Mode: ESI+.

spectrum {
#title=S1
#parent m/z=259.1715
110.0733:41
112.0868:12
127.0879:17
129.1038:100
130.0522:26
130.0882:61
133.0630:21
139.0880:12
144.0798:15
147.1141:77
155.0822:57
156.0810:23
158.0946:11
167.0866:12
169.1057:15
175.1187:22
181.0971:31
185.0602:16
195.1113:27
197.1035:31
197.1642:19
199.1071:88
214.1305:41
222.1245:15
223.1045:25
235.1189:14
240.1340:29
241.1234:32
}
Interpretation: Possibly a dimer of the ion at 130.0882. Small ions: 112.0868 C5H10N3+. RT 58 s.

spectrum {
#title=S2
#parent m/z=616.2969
120.0819:24 C8H10N+
183.1491:5 C10H19N2O+
229.1541:100 C11H21N2O3+
230.1580:10
}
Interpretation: Likely formula C30H41N5O9 ([M+H]+, ion C30H42N5O9+). Estimated probability 0.82. RT 354 s.
Possible structures for C30H41N5O9 [M+H]+ (probability): CCC(C)C(NC(=O)C1CCCN1C(=O)C(Cc1ccccc1)NC(=O)C(CCC(=O)O)NC(=O)C1CCC(=O)N1)C(=O)O (in silico): 0.07; CC(C)CC(NC(=O)C1CCCN1C(=O)C(Cc1ccccc1)NC(=O)C(CCC(=O)O)NC(=O)C1CCC(=O)N1)C(=O)O (in silico): 0.04; other: 0.89

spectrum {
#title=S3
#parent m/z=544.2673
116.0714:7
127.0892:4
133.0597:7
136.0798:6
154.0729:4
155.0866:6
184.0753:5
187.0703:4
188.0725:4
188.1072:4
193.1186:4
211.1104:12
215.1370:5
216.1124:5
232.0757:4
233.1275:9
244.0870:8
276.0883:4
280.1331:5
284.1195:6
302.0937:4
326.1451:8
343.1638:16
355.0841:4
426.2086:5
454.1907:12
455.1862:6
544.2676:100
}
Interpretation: Small ions: 155.0866 C12H11+, 116.0714 C5H10NO2+. RT 446 s.

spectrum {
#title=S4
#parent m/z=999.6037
156.0632:5
161.1073:5 C10H13N2+
161.1378:6
215.1755:6 C11H23N2O2+
227.1167:5 C14H15N2O+
245.1096:6 C14H17N2S+
288.1284:5
340.1339:5 C23H18NO2+
344.1801:5
385.0423:5
429.1750:4
437.1958:4
464.2786:100 C29H38NO4+
465.2838:36
466.2773:8
480.1696:4
482.2906:8
489.2819:5
497.2047:6
500.2898:6
501.1772:7
514.3003:6
519.2635:6
544.2649:32
545.2729:11
567.2548:6
594.2933:5
675.2388:5
}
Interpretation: Best ion formula, uncertain: C52H91N2O12S2+. Estimated probability 0.90. RT 495 s.

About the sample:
Organism: Staphylococcus aureus
Instrument: maXis
Preparation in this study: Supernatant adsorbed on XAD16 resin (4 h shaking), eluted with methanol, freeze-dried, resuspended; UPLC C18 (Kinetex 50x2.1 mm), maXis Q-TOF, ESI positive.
This injection: method: C18 reversed phase, ESI positive, maXis Q-TOF; strain: JE2; medium: BHI liquid medium; treatment: monoculture; setting: anaerobic culture; material: culture supernatant XAD16 extract
Dataset: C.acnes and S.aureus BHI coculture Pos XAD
